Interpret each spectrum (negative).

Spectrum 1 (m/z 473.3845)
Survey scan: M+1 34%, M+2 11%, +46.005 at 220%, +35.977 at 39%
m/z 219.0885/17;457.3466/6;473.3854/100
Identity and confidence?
Composition C27H53O6-; not identified further. A better scan would help confirm this. Retention 10.7 min.

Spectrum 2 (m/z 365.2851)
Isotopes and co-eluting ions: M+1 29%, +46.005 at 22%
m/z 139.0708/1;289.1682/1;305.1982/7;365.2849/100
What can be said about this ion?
Best ion formula, uncertain: C26H37O-. Another ion of the same compound would help confirm this. Retention 10.7 min.

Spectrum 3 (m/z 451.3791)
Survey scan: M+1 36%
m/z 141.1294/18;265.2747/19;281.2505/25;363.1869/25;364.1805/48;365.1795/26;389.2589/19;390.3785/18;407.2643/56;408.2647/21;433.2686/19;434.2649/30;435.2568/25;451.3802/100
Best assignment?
Best ion formula, uncertain: C28H51O4-. A better scan would help confirm this. Some main peaks are unassigned, so the spectrum may be mixed. Retention 10.7 min.

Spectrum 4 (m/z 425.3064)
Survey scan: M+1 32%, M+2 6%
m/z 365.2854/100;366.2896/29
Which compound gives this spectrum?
Best ion formula, uncertain: C28H41O3-. A better scan would help confirm this. Retention 10.7 min.
Peak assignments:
365.2854: C26H37O- loss of C2H4O2

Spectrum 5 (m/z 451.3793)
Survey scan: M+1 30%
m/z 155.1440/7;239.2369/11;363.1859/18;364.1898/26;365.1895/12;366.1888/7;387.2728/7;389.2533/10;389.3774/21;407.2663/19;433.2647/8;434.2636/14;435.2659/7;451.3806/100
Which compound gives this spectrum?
Ion C28H51O4-, likely [M-H]- of C28H52O4; structure open. Retention 10.8 min.

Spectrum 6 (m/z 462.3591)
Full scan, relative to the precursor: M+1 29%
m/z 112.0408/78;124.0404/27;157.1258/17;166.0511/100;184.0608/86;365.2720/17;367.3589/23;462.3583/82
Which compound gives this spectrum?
Best ion formula, uncertain: C28H48NO4-. Retention 10.8 min.
Peak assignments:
462.3583: C28H48NO4- (precursor)
365.2720: C25H35NO-•
184.0608: C8H10NO4-
166.0511: C8H8NO3-
124.0404: C6H6NO2-
112.0408: C5H6NO2-

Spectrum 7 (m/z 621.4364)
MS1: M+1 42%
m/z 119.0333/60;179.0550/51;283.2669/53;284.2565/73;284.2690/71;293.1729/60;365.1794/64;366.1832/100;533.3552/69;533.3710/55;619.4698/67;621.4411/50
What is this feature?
Best ion formula, uncertain: C36H61O8-. A better scan would help confirm this. Some main peaks are unassigned, so the spectrum may be mixed. Retention 10.8 min.

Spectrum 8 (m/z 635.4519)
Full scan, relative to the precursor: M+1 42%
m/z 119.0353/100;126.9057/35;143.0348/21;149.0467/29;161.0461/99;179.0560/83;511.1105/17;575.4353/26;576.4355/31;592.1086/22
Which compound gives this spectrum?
[M+CH3COO]- of C35H60O6; a weak lead is Daucosterol, CCC(CCC(C)C1CCC2C3CC=C4CC(OC5OC(CO)C(O)C(O)C5O)CCC4(C)C3CCC12C)C(C)C or something close to it. Retention 10.8 min.
Chance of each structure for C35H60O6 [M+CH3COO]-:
Daucosterol, CCC(CCC(C)C1CCC2C3CC=C4CC(OC5OC(CO)C(O)C(O)C5O)CCC4(C)C3CCC12C)C(C)C: 0.36
CCC(CCC(C)C1CCC2C3CC=C4CC(OC5OC(CO)C(O)C(O)C5O)CCC4(C)C3CC(C)C12)C(C)C: 0.04
CCC(CCC(C)C1CCC2(C)C3CC=C4CC(OC5OC(CO)C(O)C(O)C5O)CCC4C3CCC12C)C(C)C: 0.03
other: 0.57
Peak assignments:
179.0560: C6H11O6-
161.0461: C6H9O5-
143.0348: C6H7O4-
119.0353: C4H7O4-

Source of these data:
Sample origin: Asparagopsis taxiformis
MS platform: Bruker timsTOF
Study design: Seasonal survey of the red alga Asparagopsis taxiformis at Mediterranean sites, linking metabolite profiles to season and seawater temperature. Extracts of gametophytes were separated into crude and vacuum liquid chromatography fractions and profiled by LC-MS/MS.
Time: Summer
Material: gametophyte thalli
Sampling year: 2021
Run details: month: 8
Data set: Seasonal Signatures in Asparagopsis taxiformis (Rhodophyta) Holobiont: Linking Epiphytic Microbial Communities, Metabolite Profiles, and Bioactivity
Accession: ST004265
